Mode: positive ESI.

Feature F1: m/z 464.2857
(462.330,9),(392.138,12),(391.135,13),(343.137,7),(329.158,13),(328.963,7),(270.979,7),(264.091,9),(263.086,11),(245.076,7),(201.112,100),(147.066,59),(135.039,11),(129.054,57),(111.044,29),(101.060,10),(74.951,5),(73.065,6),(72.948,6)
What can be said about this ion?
Tentative composition C22H42NO9+. The call may need more than this one scan. tR 4.3 min.
Fragment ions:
201.112 = C10H17O4+
147.066 = C6H11O4+
129.054 = C6H9O3+
111.044 = C6H7O2+
101.060 = C5H9O2+
73.065 = C4H9O+

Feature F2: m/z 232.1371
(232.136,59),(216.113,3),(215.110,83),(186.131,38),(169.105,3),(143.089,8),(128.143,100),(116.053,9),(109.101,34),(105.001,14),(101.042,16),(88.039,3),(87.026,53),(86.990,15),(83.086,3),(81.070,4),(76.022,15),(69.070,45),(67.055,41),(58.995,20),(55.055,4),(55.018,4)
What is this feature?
[M+H]+ of C11H21NO2S, probably 2-heptyl-1,3-thiazolidine-4-carboxylic acid, CCCCCCCC1NC(C(=O)O)CS1. Class: Carboxylic acids and derivatives. tR 3.9 min.
Candidates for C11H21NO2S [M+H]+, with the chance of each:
2-heptyl-1,3-thiazolidine-4-carboxylic acid, CCCCCCCC1NC(C(=O)O)CS1 0.71
2-heptan-3-yl-1,3-thiazolidine-4-carboxylic acid, CCCCC(CC)C1NC(C(=O)O)CS1 0.03
none of these 0.26
Fragment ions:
232.136 = precursor
215.110 = C11H19O2S+ (loss of NH3)
186.131 = C10H20NS+ (loss of CH2O2)
143.089 = C8H15S+ (loss of C3H7NO2)
128.143 = C8H18N+ (loss of C3H4O2S)
116.053 = C5H10NS+ (loss of C6H12O2)
109.101 = C8H13+ (loss of C3H9NO2S)
105.001 = C3H5O2S+ (loss of C8H17N)
101.042 = C5H9S+ (loss of C6H13NO2)
87.026 = C4H7S+ (loss of C7H15NO2)
86.990 = C3H3OS+ (loss of C8H19NO)
76.022 = C2H6NS+ (loss of C9H16O2)
69.070 = C5H9+ (loss of C6H13NO2S)
67.055 = C5H7+ (loss of C6H15NO2S)
58.995 = C2H3S+ (loss of C9H19NO2)
55.018 = C3H3O+ (loss of C8H19NOS)

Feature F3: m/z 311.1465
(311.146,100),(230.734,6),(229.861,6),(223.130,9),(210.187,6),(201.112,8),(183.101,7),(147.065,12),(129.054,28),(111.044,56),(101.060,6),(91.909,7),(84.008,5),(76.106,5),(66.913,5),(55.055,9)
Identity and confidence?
Tentative composition C14H24NaO6+. A better scan would help confirm this. tR 4.3 min.
Fragment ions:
311.146 = precursor
223.130 = C11H20NaO3+ (loss of C3H4O3)
201.112 = C10H17O4+ (loss of C4H7NaO2)
183.101 = C10H15O3+ (loss of C4H9NaO3)
147.065 = C6H11O4+ (loss of C8H13NaO2)
129.054 = C6H9O3+ (loss of C8H15NaO3)
111.044 = C6H7O2+
101.060 = C5H9O2+
55.055 = C4H7+

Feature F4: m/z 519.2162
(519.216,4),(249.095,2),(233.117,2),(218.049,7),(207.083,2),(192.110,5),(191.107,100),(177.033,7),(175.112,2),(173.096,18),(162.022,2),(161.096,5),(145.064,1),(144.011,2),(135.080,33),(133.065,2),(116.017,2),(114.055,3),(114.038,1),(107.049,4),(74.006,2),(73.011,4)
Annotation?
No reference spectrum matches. Candidate ion formulas, none certain: C26H35N2O7S+ (score 0.35, explains 90%). Low-mass fragments fit 135.080 C9H11O+. tR 4.3 min.

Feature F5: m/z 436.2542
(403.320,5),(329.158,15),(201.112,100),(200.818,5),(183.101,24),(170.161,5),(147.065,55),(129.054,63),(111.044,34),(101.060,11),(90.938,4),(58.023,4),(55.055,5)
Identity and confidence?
[M+NH4]+ of C20H34O9, probably (AA-BD)2 linear, O=C(O)CCCCC(=O)OCCCCOC(=O)CCCCC(=O)OCCCCO. Class: Hydroxy acids and derivatives. tR 4.3 min.
Candidates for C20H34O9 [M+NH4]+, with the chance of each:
(AA-BD)2 linear, O=C(O)CCCCC(=O)OCCCCOC(=O)CCCCC(=O)OCCCCO 0.81
none of these 0.19
Fragment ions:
201.112 = C10H17O4+
183.101 = C10H15O3+
147.065 = C6H11O4+ (*OC(=O)CCCCC(=O)O)
129.054 = C6H9O3+
111.044 = C6H7O2+
101.060 = C5H9O2+ (*CCCCC(=O)O)
55.055 = C4H7+

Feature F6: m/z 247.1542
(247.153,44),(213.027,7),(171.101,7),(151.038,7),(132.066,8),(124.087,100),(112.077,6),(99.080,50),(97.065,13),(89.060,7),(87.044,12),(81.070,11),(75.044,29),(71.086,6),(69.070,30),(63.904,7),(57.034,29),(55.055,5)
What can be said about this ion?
C12H23O5+; most likely C12H22O5 as [M+H]+. No structure assigned. tR 4.1 min.
Candidates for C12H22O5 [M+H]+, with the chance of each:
CC(COCC1CO1)OCC(C)OCC1CO1 0.13
CC(COCC(C)OCC1CO1)OCC1CO1 0.12
2,2-bis(oxiran-2-ylmethoxymethyl)butan-1-ol, CCC(CO)(COCC1CO1)COCC1CO1 0.08
1,6-bis(oxiran-2-ylmethoxy)hexan-1-ol, OC(CCCCCOCC1CO1)OCC1CO1 0.03
none of these 0.64
Fragment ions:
247.153 = precursor
171.101 = C9H15O3+ (loss of C3H8O2)
99.080 = C6H11O+ (loss of C6H12O4)
97.065 = C6H9O+ (loss of C6H14O4)
89.060 = C4H9O2+ (loss of C8H14O3)
87.044 = C4H7O2+ (loss of C8H16O3)
81.070 = C6H9+ (loss of C6H14O5)
75.044 = C3H7O2+ (loss of C9H16O3)
71.086 = C5H11+ (loss of C7H12O5)
69.070 = C5H9+ (loss of C7H14O5)
57.034 = C3H5O+ (loss of C9H18O4)
55.055 = C4H7+ (loss of C8H16O5)

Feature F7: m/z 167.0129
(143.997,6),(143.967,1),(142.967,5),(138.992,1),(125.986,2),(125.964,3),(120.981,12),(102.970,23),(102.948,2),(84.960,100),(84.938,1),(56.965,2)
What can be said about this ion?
Likely inorganic or metal-containing ion. tR 4.2 min.

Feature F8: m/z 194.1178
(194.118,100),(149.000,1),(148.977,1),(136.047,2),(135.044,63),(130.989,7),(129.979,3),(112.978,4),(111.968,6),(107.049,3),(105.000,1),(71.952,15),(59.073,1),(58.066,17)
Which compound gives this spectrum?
C11H16NO2+; most likely C11H16NO2 as [M]+. No structure assigned. tR 4.2 min.
Candidates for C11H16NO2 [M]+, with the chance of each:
(4-carboxyphenyl)methyl-trimethylazanium, C[N+](C)(C)Cc1ccc(C(=O)O)cc1 0.48
(3-carboxyphenyl)methyl-trimethylazanium, C[N+](C)(C)Cc1cccc(C(=O)O)c1 0.03
none of these 0.49
Fragment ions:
194.118 = precursor
135.044 = C8H7O2+ (loss of C3H9N)
107.049 = C7H7O+ (loss of C4H9NO)
58.066 = C3H8N+ (loss of C8H8O2)

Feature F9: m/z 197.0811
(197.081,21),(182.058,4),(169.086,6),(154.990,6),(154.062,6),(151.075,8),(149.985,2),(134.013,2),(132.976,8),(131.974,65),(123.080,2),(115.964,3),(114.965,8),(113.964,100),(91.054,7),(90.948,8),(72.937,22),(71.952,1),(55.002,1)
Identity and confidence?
C10H13O4+; most likely C10H12O4 as [M+H]+. No structure assigned. Much of the strong signal is not assigned to this ion. tR 4.0 min.

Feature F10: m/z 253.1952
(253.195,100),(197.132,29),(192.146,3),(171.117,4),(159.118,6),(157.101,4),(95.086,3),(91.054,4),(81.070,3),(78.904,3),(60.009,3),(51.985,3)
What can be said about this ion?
Tentative composition C19H25+. tR 4.2 min.
Fragment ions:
253.195 = precursor
197.132 = C15H17+ (loss of C4H8)
171.117 = C13H15+ (loss of C6H10)
159.118 = C12H15+ (loss of C7H10)
157.101 = C12H13+ (loss of C7H12)
95.086 = C7H11+ (loss of C12H14)
91.054 = C7H7+ (loss of C12H18)
81.070 = C6H9+ (loss of C13H16)

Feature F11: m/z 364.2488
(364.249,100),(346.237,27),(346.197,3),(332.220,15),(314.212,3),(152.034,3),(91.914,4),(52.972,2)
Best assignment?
Composition C21H34NO4+; not identified further. A better scan would help confirm this. tR 4.1 min.
Candidates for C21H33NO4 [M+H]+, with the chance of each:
Cardiopetalidine, CCN1CC2(C)CCC(O)C34C5CC6CCC(O)(C5C6O)C(O)(CC23)C14 0.11
COc1cc2c(cc1OCCCO)CCN1CC(CC(C)C)C(O)CC21 0.05
CCN1CC2(C)CCC(O)C34C1C(CC23)C1(O)CC2(OC)CC4C21CO 0.05
CCN1CC2(C)CCC(O)C34C5CC6C(O)CC(O)(C(CC23)C14)C5C6O 0.04
none of these 0.75
Fragment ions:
364.249 = precursor
346.237 = C21H32NO3+ (loss of H2O)
314.212 = C20H28NO2+ (loss of CH6O2)
152.034 = C7H6NO3+

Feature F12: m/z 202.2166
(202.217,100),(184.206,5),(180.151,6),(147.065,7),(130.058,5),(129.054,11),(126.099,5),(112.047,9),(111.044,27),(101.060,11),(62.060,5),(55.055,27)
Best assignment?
Tentative composition C12H28NO+. tR 4.3 min.

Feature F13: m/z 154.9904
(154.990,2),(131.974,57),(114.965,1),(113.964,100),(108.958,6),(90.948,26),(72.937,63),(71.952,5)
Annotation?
Likely inorganic or metal-containing ion. tR 4.0 min.

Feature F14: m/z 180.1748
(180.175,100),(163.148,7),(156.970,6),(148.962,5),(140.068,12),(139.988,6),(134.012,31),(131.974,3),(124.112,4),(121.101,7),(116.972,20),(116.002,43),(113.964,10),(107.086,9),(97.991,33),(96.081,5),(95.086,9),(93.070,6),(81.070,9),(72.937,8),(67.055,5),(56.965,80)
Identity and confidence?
Composition C12H22N+; not identified further. Another ion of the same compound would help confirm this. Much of the strong signal is not assigned to this ion. tR 4.3 min.

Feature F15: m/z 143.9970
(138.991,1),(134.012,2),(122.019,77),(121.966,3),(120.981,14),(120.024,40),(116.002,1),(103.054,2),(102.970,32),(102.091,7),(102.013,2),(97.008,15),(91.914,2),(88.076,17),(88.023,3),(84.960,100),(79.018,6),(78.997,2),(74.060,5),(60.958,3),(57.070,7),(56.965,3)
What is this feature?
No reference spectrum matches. Formula: undetermined. Low-mass fragments fit 79.018 C5H3O+. tR 4.0 min.

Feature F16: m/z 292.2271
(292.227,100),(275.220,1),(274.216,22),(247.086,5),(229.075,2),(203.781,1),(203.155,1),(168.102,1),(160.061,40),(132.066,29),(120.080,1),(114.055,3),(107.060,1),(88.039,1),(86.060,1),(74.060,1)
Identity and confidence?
Tentative composition C18H30NO2+. tR 4.0 min.

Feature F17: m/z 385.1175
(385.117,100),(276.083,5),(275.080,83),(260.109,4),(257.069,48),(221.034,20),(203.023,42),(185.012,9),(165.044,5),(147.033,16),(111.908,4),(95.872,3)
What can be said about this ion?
Likely metal adduct ion. tR 3.9 min.

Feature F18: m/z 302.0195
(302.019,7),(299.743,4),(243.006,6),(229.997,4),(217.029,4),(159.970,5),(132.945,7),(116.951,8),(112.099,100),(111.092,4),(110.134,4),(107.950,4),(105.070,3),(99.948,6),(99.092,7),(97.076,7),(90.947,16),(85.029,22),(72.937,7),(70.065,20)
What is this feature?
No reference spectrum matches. Formula: undetermined. Low-mass fragments fit 99.092 C5H11N2+, 97.076 C5H9N2+, 85.029 C4H5O2+, 70.065 C4H8N+. Often a marker: 70.065 (proline immonium); isomers are possible. tR 4.1 min.

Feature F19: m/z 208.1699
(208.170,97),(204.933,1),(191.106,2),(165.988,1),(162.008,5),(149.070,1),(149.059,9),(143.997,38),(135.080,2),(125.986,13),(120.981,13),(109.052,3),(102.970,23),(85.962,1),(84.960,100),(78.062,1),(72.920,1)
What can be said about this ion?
Tentative composition C13H22NO+. A better scan would help confirm this. Much of the strong signal is not assigned to this ion. tR 4.2 min.

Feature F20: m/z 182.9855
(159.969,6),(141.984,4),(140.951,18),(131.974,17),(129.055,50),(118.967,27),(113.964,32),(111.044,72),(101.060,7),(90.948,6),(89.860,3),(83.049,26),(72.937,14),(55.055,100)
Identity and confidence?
Likely inorganic or metal-containing ion. A better scan would help confirm this. tR 3.9 min.

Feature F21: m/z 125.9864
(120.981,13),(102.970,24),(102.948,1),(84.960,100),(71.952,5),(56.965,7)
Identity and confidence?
Reads as calcium adduct ion (CaC3H4NO2+). tR 4.0 min.

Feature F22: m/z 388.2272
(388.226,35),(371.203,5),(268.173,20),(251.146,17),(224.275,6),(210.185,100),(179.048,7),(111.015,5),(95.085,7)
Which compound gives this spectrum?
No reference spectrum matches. Candidate ion formulas, none certain: C18H34N3O4S+ (score 0.52, explains 78%). If right, neutral C18H33N3O4S, [M+H]+. Under C18H34N3O4S+: main product ions: 268.173 C15H26NOS+, 251.146 C15H23OS+, 210.185 C13H24NO+, 179.048 C5H11N2O3S+, 95.085 C7H11+. tR 4.0 min.

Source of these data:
Sample origin: Homo sapiens
MS platform: Q Exactive
Study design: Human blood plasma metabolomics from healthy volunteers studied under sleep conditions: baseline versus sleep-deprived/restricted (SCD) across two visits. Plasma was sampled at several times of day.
Sample: time: Visit2; method: C18 positive mode Q Exactive; clinical group: sleep deprivation; extract: methanol-water (4:1); sampling clock time: 17:20; material: blood plasma
Title: ONR Primary - Human-Plasma
MassIVE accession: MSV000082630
